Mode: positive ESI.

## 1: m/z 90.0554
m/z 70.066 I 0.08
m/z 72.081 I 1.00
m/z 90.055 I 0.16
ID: Ion formula C3H8NO2+; adduct and structure open. Some main peaks are unassigned, so the spectrum may be mixed. RT = 539 s

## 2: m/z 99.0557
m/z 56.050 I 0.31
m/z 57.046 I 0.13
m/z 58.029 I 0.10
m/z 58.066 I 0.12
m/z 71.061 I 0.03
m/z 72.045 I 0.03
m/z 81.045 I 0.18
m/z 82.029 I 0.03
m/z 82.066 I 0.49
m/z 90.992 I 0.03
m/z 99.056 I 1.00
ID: Likely formula C4H6N2O ([M+H]+, ion C4H7N2O+). Estimated probability 0.91. RT = 532 s.
Peaks: 56.050 C3H6N+; 57.046 C2H5N2+; 58.029 C2H4NO+; 71.061 C3H7N2+; 72.045 C3H6NO+; 81.045 C4H5N2+; 82.029 C4H4NO+; 99.056 precursor

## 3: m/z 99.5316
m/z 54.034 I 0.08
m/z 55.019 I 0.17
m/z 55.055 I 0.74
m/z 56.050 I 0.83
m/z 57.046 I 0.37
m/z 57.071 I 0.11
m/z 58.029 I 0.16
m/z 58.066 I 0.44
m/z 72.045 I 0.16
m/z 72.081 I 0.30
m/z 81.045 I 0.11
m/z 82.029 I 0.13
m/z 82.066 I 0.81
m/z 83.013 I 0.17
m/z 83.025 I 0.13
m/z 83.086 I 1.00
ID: Formula: undetermined. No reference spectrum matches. RT = 538 s

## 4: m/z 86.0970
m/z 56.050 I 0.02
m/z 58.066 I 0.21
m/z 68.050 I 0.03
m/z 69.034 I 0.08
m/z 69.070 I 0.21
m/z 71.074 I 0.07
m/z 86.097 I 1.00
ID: Likely formula C5H11N ([M+H]+, ion C5H12N+). Estimated probability 0.88. RT = 535 s.
Possible structures for C5H11N [M+H]+ (probability): Piperidine, C1CCNCC1 (40%); 3-methylbutan-1-imine, CC(C)CC=N (10%); 2-methylbutan-1-imine, CCC(C)C=N (4%); not listed (46%)
Peaks: 56.050 C3H6N+; 58.066 C3H8N+; 69.070 C5H9+; 86.097 precursor

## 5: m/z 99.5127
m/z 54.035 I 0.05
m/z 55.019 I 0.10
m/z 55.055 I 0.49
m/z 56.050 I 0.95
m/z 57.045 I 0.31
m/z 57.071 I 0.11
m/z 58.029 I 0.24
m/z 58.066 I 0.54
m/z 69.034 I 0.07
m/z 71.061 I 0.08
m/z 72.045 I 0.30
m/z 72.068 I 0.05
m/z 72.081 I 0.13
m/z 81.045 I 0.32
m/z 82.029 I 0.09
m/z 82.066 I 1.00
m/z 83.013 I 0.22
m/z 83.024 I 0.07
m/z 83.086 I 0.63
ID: Formula: undetermined. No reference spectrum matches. RT = 539 s

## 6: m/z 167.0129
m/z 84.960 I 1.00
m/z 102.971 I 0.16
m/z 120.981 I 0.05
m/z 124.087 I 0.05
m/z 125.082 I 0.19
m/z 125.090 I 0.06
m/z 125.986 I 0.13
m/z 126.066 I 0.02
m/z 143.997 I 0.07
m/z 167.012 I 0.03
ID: Reads as inorganic or metal-containing ion. Estimated probability 0.80. RT = 539 s

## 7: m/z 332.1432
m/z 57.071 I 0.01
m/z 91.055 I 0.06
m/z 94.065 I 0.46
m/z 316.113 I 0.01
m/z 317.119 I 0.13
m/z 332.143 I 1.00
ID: Candidate ion formulas, none certain: C17H22N3O2S+ 0.51; C25H18N+ 0.48. The first would be C17H21N3O2S as [M+H]+. Assuming C17H22N3O2S+: main product ions: 94.065 C6H8N+, 91.055 C7H7+. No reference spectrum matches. RT = 535 s

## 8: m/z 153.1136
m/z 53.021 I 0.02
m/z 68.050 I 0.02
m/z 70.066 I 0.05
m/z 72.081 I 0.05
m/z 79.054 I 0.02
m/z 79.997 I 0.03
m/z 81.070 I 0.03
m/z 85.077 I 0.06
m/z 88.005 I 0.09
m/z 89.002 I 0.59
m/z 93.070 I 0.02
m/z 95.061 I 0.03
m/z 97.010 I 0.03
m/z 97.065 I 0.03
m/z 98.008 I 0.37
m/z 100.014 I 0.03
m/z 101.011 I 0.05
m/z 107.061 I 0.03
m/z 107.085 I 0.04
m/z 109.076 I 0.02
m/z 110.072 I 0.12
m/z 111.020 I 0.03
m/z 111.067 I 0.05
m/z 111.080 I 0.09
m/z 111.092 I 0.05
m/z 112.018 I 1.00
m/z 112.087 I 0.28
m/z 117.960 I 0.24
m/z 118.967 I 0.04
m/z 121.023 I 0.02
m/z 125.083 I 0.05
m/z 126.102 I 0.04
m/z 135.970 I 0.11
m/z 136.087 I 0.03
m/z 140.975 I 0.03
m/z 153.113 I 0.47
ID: Ion formula probably C7H13N4+. Some main peaks are unassigned, so the spectrum may be mixed. RT = 535 s

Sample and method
Mass spectrometer: Q Exactive Plus
Extract: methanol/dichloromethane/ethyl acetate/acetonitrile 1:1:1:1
Material: backyard soil
State: NJ
Setting: city
Method: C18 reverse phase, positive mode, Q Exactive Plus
Data set: Universtiy of Oklahoma USA soils 2019
